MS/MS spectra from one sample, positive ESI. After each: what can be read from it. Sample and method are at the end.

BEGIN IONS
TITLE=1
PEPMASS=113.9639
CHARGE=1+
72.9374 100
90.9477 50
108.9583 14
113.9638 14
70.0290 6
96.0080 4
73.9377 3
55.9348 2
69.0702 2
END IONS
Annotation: Reads as iron adduct ion (FeC2H4NO+). Estimated probability 0.97. Eluted at 86 s.

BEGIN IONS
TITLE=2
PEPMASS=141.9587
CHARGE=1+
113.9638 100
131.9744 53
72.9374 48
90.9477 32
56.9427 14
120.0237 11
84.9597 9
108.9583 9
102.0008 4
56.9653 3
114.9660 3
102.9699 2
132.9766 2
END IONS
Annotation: Likely inorganic or metal-containing ion. Estimated probability 0.80. Eluted at 88 s.

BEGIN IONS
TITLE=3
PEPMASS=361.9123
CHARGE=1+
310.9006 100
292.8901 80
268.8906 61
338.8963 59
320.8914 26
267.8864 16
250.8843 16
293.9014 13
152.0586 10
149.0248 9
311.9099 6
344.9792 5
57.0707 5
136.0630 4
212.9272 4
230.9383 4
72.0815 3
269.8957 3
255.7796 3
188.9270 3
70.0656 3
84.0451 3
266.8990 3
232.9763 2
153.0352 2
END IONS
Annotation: Likely inorganic or metal-containing ion. Estimated probability 0.80. Eluted at 88 s.

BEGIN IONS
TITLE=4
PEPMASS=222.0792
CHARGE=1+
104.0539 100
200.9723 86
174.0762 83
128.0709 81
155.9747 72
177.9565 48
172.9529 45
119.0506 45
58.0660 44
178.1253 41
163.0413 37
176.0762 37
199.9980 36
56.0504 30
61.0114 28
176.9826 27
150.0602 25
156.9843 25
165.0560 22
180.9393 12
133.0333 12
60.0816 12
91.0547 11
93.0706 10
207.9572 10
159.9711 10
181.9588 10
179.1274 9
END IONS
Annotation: Likely formula C8H15NO4S ([M+H]+, ion C8H16NO4S+). Eluted at 89 s.

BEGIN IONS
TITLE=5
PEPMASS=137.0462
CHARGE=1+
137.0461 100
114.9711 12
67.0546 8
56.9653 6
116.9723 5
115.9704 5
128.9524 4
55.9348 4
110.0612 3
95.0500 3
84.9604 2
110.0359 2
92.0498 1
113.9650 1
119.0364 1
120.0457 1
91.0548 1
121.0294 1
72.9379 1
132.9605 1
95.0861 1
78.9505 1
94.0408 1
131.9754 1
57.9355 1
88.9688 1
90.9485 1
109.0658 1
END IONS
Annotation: Ion formula probably C5H5N4O+. This scan alone may not settle the call. Eluted at 89 s.

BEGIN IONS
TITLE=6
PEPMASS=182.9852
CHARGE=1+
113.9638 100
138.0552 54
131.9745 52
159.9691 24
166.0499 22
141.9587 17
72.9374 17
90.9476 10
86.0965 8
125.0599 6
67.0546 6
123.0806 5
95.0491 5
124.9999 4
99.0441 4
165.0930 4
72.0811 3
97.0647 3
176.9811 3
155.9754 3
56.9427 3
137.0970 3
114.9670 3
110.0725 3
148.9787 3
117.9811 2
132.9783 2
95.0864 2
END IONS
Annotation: Reads as iron adduct ion (FeC5H7N2O2+). Estimated probability 0.95. Eluted at 92 s.

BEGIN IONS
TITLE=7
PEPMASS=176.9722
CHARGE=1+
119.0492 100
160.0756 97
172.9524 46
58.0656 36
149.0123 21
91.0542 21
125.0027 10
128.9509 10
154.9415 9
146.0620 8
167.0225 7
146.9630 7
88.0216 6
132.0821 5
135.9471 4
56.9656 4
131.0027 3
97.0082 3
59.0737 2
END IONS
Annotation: No confident match or formula. Eluted at 92 s.

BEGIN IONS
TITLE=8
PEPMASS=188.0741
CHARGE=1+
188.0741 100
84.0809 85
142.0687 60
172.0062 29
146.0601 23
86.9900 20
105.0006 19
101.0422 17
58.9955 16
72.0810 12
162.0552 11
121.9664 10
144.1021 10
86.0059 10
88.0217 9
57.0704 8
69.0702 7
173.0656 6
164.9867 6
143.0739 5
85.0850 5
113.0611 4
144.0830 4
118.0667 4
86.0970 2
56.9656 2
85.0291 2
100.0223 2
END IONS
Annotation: Likely formula C8H13NO2S ([M+H]+, ion C8H14NO2S+). Likely class: Carboxylic acids and derivatives. Estimated probability 0.76. Eluted at 95 s.
Peaks:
- 57.0704: C4H9+
- 58.9955: C2H3S+
- 69.0702: C5H9+
- 72.0810: C4H10N+
- 84.0809: C5H10N+
- 86.0059: C3H4NS+
- 86.9900: C3H3OS+
- 88.0217: C3H6NS+
- 101.0422: C5H9S+
- 105.0006: C3H5O2S+
- 142.0687: C7H12NS+
- 144.1021: C7H14NO2+
- 188.0741: C8H14NO2S+ (precursor)
Ranked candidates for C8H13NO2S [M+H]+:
- 2-butan-2-yl-4,5-dihydro-1,3-thiazole-4-carboxylic acid, CCC(C)C1=NC(C(=O)O)CS1 0.14
- CC(C)CC1=NC(C(=O)O)CS1 0.13
- CCCCC1=NC(C(=O)O)CS1 (in silico) 0.11
- none of these 0.62

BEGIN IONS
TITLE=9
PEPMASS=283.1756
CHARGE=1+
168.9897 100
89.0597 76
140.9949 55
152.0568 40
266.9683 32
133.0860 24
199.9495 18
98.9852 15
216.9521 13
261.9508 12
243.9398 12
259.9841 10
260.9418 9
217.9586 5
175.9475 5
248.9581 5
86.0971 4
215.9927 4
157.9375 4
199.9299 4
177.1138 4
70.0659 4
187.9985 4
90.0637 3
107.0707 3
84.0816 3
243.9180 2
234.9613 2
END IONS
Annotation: Ion formula C12H27O7+; adduct and structure open. Much of the strong signal is not assigned to this ion. Eluted at 97 s.

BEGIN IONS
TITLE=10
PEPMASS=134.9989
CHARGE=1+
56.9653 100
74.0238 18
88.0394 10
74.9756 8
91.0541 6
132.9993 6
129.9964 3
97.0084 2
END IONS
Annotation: By mass alone: 74.0238 C2H4NO2+. Eluted at 97 s.

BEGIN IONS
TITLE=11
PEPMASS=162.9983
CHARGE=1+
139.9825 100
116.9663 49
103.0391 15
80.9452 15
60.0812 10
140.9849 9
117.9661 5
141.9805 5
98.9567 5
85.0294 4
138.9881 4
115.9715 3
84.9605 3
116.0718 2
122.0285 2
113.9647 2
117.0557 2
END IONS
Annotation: Likely inorganic or metal-containing ion. Estimated probability 0.80. Eluted at 99 s.

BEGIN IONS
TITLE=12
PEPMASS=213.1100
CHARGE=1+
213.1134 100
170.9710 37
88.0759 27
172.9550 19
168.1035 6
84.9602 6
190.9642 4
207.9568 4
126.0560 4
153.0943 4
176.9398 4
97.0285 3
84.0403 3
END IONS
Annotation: By mass alone: 88.0759 C4H10NO+. Eluted at 100 s.

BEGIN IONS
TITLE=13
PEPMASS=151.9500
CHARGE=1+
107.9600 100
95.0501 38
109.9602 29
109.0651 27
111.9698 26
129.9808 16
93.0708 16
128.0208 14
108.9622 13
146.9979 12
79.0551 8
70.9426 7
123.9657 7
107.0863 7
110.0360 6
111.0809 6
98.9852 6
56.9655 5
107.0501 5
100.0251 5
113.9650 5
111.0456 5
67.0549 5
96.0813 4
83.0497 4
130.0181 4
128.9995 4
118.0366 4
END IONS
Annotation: Losses from the precursor: CO2 to 107.9600. Eluted at 103 s.

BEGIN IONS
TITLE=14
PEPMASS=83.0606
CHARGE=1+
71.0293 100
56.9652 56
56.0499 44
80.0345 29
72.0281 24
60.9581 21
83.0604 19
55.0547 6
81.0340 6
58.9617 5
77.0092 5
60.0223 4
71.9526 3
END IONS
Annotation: Ion formula probably C4H7N2+. This spectrum alone may not be enough to confirm it. Much of the strong signal is not assigned to this ion. Eluted at 109 s.

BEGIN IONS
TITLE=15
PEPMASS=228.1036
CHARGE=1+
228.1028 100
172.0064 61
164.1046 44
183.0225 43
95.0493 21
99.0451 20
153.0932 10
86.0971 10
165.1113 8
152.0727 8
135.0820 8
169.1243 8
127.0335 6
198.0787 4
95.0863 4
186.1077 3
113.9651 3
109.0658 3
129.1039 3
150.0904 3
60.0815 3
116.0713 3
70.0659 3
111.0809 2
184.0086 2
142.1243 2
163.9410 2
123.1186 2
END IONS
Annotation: Likely metal adduct ion. Estimated probability 0.64. Eluted at 109 s.

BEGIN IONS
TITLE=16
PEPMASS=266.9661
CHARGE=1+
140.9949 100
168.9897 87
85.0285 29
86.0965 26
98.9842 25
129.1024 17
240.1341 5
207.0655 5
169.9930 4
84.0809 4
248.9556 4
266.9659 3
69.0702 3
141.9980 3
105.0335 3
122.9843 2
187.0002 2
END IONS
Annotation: Losses from the precursor: H3PO4 to 168.9897. Eluted at 109 s.

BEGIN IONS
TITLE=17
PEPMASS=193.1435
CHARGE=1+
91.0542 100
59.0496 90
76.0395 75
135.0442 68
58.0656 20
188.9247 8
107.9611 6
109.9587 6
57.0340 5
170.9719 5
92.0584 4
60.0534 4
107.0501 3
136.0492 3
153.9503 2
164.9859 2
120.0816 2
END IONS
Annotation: Likely formula C9H20O4 ([M+H]+, ion C9H21O4+). Likely class: Organooxygen compounds. Estimated probability 0.76. Eluted at 110 s.
Peaks:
- 57.0340: C3H5O+
- 59.0496: C3H7O+
- 91.0542: C7H7+
Ranked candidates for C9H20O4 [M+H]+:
- 2-[2-(2-hydroxypropoxy)propoxy]propan-1-ol, CC(O)COC(C)COC(C)CO 0.11
- 2-[2-(3-hydroxypropoxy)propoxy]propan-1-ol, CC(CO)OCC(C)OCCCO 0.04
- none of these 0.85

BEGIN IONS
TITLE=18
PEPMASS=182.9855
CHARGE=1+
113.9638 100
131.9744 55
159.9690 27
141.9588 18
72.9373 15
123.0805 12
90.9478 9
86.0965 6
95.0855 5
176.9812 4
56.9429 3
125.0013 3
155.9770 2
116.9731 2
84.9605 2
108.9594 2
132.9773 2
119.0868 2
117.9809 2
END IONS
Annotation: Likely inorganic or metal-containing ion. Estimated probability 0.80. Eluted at 112 s.

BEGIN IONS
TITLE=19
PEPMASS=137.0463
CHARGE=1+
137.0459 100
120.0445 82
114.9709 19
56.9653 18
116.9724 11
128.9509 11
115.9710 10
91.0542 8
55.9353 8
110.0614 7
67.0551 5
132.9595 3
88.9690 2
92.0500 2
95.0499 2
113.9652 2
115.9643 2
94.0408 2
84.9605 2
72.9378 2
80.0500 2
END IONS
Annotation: Ion formula probably C5H5N4O+. This scan alone may not settle the call. Eluted at 113 s.

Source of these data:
Sample origin: Mus musculus
MS platform: Q-Exactive
Preparation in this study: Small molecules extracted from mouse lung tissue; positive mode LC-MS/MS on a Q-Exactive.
Run details: setting: In chamber; genotype: LDLR knockout; method: positive mode LC-MS/MS, Q-Exactive; material: lung tissue; medium: high-fat diet; treatment: intermittent hypoxia/hypercapnia (IHH); time: 6 weeks; latitude and longitude as deposited: 32.84 N, 117.26 W
Project: Mouse Lung Tissue Extract
Tags: Mouse, Lung
